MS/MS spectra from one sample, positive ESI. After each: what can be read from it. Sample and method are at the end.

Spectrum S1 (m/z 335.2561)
335.256 100 C19H36NaO3+ (precursor)
64.978 11
90.977 6
83.011 5 C2H4NaO2+
81.070 5 C6H9+
67.055 3 C5H7+
135.118 3 C10H15+
109.102 3 C8H13+
95.086 3 C7H11+
107.086 3 C8H11+
121.102 2 C9H13+
226.952 2
85.029 2 C4H5O2+
93.070 2 C7H9+
Result: Best ion formula, uncertain: C19H36NaO3+. Estimated probability 0.87. Retention time: 374 s.

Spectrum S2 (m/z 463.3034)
165.091 100 C10H13O2+
463.304 48 C25H44NaO6+ (precursor)
91.889 12
166.095 11
91.887 7
312.234 7
380.298 7
265.100 6
81.070 6 C6H9+
69.070 6 C5H9+
349.190 6
79.055 6 C6H7+
404.287 6
420.421 6
Result: Likely formula C25H44O6 ([M+Na]+, ion C25H44NaO6+). This ion alone may not settle the call. Estimated probability 0.89. Retention time: 375 s.

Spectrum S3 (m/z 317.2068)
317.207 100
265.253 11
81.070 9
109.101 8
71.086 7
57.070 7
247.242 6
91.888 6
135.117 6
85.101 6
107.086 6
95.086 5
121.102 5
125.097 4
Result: By mass alone: 135.117 C10H15+, 125.097 C8H13O+, 121.102 C9H13+, 109.101 C8H13+, 107.086 C8H11+, 95.086 C7H11+, 85.101 C6H13+, 81.070 C6H9+, 71.086 C5H11+, 57.070 C4H9+. Retention time: 376 s.

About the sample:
Organism or sample type: Homo sapiens
Acquired on: Q Exactive
Study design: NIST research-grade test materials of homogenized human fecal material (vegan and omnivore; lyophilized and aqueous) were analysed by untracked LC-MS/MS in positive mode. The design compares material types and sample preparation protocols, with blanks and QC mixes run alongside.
Treatment: omnivore diet
Material: feces
Extract: methanol-water (1:1)
Method: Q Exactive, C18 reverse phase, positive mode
Material form: aqueous
Dataset: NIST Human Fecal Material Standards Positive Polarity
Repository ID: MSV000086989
